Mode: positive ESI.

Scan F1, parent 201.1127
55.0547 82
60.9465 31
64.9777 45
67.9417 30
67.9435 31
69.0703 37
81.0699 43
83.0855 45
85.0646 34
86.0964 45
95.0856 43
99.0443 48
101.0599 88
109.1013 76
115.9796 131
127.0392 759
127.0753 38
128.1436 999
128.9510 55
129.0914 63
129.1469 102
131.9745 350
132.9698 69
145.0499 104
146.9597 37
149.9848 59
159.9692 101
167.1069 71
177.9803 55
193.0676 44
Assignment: Ion formula probably C10H17O4+. The call may need more than this one scan. Some main peaks are unassigned, so the spectrum may be mixed. Retention 319 s.

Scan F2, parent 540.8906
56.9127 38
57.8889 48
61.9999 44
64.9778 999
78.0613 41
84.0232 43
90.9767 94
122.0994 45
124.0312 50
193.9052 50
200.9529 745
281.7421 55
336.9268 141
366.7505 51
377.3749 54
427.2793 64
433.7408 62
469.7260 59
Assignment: Reads as inorganic or metal-containing ion. Retention 318 s.

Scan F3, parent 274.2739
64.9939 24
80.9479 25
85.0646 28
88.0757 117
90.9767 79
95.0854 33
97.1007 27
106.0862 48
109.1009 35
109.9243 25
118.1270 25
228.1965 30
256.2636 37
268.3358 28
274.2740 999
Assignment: The ion is C16H36NO2+. Retention 319 s.
Candidates, with the chance of each: Palmitic acid, CCCCCCCCCCCCCCCC(=O)O as [M+NH4]+: 0.30 | Lauryldiethanolamine, CCCCCCCCCCCCN(CCO)CCO as [M+H]+: 0.10 | Methyl pentadecanoate, CCCCCCCCCCCCCCC(=O)OC as [M+NH4]+: 0.06 | not listed: 0.54
Fragment ions: 274.2740 = precursor | 256.2636 = C16H34NO+ | 109.1009 = C8H13+ | 106.0862 = C4H12NO2+ | 97.1007 = C7H13+ | 95.0854 = C7H11+ | 88.0757 = C4H10NO+ | 85.0646 = C5H9O+

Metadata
Mass spectrometer: Q Exactive
Study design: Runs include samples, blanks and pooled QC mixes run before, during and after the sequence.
Project: Laboratory UC Berkeley Metabolomics
Keywords: metabolomics, LC/MS
